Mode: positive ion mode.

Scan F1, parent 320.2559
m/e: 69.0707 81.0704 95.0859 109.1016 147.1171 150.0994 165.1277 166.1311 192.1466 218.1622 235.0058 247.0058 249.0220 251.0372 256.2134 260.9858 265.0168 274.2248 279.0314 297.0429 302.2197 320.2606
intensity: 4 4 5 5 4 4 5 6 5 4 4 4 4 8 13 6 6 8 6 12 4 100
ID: By mass alone: 109.1016 C8H13+, 95.0859 C7H11+, 81.0704 C6H9+. RT 602 s.

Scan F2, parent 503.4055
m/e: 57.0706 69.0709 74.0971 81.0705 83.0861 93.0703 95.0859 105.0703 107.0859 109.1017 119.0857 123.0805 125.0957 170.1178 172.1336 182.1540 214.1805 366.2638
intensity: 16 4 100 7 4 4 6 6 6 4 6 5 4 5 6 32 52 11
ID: Candidate ion formulas, none certain: C27H55N2O6+ (score 0.47, explains 82%). By mass alone: 172.1336 C9H18NO2+, 123.0805 C8H11O+, 119.0857 C9H11+, 107.0859 C8H11+, 105.0703 C8H9+, 95.0859 C7H11+, 81.0705 C6H9+, 74.0971 C4H12N+. RT 598 s.

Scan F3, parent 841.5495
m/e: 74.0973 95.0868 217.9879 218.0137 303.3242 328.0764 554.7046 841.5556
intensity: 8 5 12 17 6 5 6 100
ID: Composition C40H82NaO16+; not identified further. This ion alone may not settle the call. RT 588 s.

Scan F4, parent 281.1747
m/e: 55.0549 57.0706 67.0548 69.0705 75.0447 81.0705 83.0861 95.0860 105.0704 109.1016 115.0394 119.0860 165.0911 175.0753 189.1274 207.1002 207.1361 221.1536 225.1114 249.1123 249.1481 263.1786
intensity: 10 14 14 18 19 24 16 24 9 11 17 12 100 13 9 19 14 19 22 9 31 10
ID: Likely formula C16H24O4 ([M+H]+, ion C16H25O4+). (p = 0.80). RT 598 s.
Assigned peaks: m/z 221.1536 C14H21O2+ (loss of C2H4O2) | m/z 189.1274 C13H17O+ (loss of C3H8O3) | m/z 165.0911 C10H13O2+ | m/z 119.0860 C9H11+ | m/z 115.0394 C5H7O3+ | m/z 109.1016 C8H13+ | m/z 105.0704 C8H9+ | m/z 95.0860 C7H11+ | m/z 83.0861 C6H11+ | m/z 81.0705 C6H9+ | m/z 75.0447 C3H7O2+ | m/z 69.0705 C5H9+ | m/z 67.0548 C5H7+ | m/z 57.0706 C4H9+ | m/z 55.0549 C4H7+

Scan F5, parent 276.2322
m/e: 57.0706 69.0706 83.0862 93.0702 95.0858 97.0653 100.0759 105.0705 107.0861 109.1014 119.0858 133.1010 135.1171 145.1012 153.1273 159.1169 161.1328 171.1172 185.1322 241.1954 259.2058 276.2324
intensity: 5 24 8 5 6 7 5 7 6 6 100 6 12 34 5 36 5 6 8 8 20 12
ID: Tentative composition C18H30NO+. (p = 0.78). RT 604 s.
Assigned peaks: m/z 276.2324 C18H30NO+ (precursor) | m/z 259.2058 C18H27O+ (loss of NH3) | m/z 241.1954 C18H25+ (loss of H2O + NH3) | m/z 161.1328 C12H17+ | m/z 159.1169 C12H15+ | m/z 153.1273 C10H17O+ | m/z 145.1012 C11H13+ | m/z 135.1171 C10H15+ | m/z 133.1010 C10H13+ | m/z 119.0858 C9H11+ | m/z 109.1014 C8H13+ | m/z 107.0861 C8H11+ | m/z 105.0705 C8H9+ | m/z 100.0759 C5H10NO+ | m/z 97.0653 C6H9O+ | m/z 95.0858 C7H11+ | m/z 93.0702 C7H9+ | m/z 83.0862 C6H11+ | m/z 69.0706 C5H9+ | m/z 57.0706 C4H9+

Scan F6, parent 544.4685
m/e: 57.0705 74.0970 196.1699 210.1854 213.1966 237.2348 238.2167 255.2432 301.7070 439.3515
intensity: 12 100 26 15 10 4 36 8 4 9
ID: Candidate ion formulas, none certain: C30H62N3O5+ (score 0.32, explains 76%). By mass alone: 74.0970 C4H12N+, 57.0705 C4H9+. RT 586 s.

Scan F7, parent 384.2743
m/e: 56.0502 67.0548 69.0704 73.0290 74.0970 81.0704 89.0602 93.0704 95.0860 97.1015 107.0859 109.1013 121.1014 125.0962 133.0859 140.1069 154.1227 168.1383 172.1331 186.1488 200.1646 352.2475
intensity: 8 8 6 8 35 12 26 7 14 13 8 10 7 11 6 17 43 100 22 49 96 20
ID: Likely formula C21H37NO5 ([M+H]+, ion C21H38NO5+). (p = 0.84). RT 584 s.
Assigned peaks: m/z 200.1646 C11H22NO2+ | m/z 186.1488 C10H20NO2+ | m/z 172.1331 C9H18NO2+ | m/z 168.1383 C10H18NO+ | m/z 154.1227 C9H16NO+ | m/z 140.1069 C8H14NO+ | m/z 125.0962 C8H13O+ | m/z 121.1014 C9H13+ | m/z 109.1013 C8H13+ | m/z 107.0859 C8H11+ | m/z 97.1015 C7H13+ | m/z 95.0860 C7H11+ | m/z 93.0704 C7H9+ | m/z 81.0704 C6H9+ | m/z 74.0970 C4H12N+ | m/z 73.0290 C3H5O2+ | m/z 69.0704 C5H9+ | m/z 67.0548 C5H7+ | m/z 56.0502 C3H6N+

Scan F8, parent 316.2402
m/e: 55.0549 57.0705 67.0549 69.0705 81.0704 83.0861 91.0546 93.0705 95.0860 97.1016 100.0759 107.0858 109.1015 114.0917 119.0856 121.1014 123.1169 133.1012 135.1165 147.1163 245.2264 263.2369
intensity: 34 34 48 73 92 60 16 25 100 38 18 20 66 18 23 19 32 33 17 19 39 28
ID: By mass alone: 133.1012 C10H13+, 123.1169 C9H15+, 121.1014 C9H13+, 119.0856 C9H11+, 114.0917 C6H12NO+, 109.1015 C8H13+, 107.0858 C8H11+, 100.0759 C5H10NO+, 97.1016 C7H13+, 95.0860 C7H11+, 93.0705 C7H9+, 91.0546 C7H7+, 83.0861 C6H11+, 81.0704 C6H9+, 69.0705 C5H9+, 67.0549 C5H7+. Often a marker: 91.0546 (benzyl or tropylium); isomers are possible. RT 605 s.

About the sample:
Source given for the study: environmental samples
MS platform: Q Exactive HF
Preparation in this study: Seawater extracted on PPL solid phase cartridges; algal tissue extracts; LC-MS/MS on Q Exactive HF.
Sample: material: seawater dissolved organic matter; extract: PPL solid phase extraction; setting: kelp forest site 1; water position: Benthos
Dataset: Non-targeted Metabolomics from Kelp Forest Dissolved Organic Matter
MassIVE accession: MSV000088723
